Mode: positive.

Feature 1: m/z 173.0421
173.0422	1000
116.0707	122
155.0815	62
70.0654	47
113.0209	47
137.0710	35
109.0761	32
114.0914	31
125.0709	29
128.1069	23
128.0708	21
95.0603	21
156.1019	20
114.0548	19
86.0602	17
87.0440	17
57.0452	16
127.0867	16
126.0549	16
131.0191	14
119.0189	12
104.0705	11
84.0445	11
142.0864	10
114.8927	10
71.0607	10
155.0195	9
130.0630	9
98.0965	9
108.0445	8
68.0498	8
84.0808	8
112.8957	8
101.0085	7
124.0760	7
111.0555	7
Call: Neutral losses: C2H4O2 to 113.0209. Small ions: 108.0445 C6H6NO+, 87.0440 C4H7O2+, 68.0498 C4H6N+, 57.0452 C2H5N2+. RT = 0.3 min

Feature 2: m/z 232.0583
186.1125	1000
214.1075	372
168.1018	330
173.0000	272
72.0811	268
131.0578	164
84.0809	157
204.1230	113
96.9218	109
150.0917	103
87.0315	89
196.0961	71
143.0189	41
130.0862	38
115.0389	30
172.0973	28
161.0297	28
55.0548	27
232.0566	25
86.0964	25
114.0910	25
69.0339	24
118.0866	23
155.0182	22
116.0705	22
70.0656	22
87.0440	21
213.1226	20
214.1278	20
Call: Tentative composition C10H11NNaO4+. Another ion of the same compound would help confirm this. Some main peaks are unassigned, so the spectrum may be mixed. RT = 0.3 min

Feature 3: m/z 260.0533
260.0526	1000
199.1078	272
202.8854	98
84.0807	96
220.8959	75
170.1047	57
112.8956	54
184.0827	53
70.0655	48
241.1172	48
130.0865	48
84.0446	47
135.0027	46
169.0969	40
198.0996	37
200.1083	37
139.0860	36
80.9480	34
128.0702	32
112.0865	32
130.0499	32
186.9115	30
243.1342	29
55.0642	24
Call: Small ions: 130.0499 C5H8NO3+, 112.0865 C5H10N3+, 84.0446 C4H6NO+, 70.0655 C4H8N+. RT = 0.3 min

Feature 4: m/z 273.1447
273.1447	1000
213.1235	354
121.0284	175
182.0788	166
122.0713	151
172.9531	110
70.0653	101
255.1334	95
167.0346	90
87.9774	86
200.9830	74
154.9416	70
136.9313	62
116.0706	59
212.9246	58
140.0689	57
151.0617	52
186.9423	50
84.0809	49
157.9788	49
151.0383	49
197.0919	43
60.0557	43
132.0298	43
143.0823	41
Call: Tentative composition C12H21N2O5+. RT = 0.3 min

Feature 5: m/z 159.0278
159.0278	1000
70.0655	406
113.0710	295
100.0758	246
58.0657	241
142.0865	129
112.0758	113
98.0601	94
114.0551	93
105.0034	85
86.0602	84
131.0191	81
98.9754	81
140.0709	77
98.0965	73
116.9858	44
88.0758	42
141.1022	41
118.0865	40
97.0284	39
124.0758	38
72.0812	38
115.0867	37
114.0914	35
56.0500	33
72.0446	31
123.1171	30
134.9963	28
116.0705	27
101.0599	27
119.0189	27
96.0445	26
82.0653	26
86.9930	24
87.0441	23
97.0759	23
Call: Ion formula C5H4N4NaO+; adduct and structure open. Another ion of the same compound would help confirm this. RT = 0.3 min

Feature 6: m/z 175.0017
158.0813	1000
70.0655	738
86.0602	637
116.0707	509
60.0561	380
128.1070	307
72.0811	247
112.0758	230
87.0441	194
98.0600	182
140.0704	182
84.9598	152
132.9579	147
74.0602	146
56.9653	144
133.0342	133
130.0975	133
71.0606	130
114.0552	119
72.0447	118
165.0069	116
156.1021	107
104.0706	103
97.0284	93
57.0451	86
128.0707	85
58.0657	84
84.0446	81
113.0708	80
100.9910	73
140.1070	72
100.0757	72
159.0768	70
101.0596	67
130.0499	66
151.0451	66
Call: Small ions: 97.0284 C5H5O2+. RT = 0.3 min

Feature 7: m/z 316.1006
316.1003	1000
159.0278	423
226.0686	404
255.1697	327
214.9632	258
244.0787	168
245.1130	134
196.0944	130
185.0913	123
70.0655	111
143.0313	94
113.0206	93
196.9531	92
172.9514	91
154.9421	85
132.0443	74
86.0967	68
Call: Tentative composition C11H19NNaO8+. RT = 0.4 min

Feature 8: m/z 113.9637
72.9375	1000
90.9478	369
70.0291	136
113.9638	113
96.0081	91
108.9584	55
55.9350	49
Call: Likely iron adduct ion: FeC2H4NO+. RT = 0.4 min

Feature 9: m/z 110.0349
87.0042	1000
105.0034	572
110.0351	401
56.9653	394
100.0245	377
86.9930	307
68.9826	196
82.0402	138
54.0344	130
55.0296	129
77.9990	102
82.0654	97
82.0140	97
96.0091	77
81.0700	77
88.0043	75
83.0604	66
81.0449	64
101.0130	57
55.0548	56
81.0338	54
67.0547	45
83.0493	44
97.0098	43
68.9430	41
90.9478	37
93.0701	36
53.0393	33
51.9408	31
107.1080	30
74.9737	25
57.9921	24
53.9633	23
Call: Ion formula C4H4N3O+; adduct and structure open. Possibly formed in the source. Some main peaks are unassigned, so the spectrum may be mixed. RT = 0.4 min

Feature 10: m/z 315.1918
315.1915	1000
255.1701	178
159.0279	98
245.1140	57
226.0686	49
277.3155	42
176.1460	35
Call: Tentative composition C15H27N2O5+. Possibly formed in the source. RT = 0.4 min.
Annotated peaks: 245.1140: C10H17N2O5+ loss of C5H10 | 255.1701: C13H23N2O3+ loss of C2H4O2 | 315.1915: precursor

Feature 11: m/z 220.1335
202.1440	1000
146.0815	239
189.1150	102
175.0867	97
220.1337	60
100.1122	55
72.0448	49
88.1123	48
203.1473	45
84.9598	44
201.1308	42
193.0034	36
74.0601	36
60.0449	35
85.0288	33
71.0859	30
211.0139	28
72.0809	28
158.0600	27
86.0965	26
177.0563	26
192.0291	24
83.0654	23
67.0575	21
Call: Tentative composition C13H18NO2+. A better scan would help confirm this. Some main peaks are unassigned, so the spectrum may be mixed. RT = 0.5 min

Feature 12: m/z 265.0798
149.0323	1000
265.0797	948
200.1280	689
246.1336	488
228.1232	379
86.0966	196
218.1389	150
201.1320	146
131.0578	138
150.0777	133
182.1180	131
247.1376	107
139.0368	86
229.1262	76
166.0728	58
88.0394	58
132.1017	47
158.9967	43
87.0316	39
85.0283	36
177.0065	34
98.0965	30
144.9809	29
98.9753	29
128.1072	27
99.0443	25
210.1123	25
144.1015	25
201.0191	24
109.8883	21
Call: Likely Thymidine, Cc1cn(C2CC(O)C(CO)O2)c(=O)[nH]c1=O (C10H14N2O5, [M+Na]+). RT = 0.5 min

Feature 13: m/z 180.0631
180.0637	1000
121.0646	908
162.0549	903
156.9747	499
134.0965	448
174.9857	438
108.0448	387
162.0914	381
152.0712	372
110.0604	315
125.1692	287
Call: Ion formula C7H11NNaO3+; adduct and structure open. Another ion of the same compound would help confirm this. RT = 0.5 min

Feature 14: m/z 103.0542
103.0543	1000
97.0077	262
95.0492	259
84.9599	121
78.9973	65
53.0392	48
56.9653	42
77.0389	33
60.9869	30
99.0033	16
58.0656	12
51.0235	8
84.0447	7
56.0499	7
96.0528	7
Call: Ion formula C8H7+; adduct and structure open. Another ion of the same compound would help confirm this. RT = 0.5 min

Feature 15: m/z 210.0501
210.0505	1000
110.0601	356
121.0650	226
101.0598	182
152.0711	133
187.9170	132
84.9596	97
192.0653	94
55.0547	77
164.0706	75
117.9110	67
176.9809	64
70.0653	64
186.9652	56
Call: Small ions: 110.0601 C6H8NO+, 55.0547 C4H7+. RT = 0.5 min

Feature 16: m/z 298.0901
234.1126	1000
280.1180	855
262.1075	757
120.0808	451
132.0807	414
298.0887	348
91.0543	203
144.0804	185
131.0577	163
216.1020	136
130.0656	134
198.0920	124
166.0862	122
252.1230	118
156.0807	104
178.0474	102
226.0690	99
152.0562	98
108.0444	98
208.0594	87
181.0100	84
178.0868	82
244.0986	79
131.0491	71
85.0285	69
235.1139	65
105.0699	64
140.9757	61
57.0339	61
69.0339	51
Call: Ion formula C11H17NNaO7+; adduct and structure open. A better scan would help confirm this. Some main peaks are unassigned, so the spectrum may be mixed. RT = 0.5 min

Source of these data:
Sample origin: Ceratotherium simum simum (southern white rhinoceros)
Instrument: Q Exactive
Study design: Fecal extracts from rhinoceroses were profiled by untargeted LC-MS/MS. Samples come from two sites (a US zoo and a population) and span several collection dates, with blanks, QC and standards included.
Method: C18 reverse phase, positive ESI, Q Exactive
Material: feces
Sex: female
Extract: methanol-water (1:1)
Health: healthy
Dataset: SD Zoo - Rhino fecal samples 2019
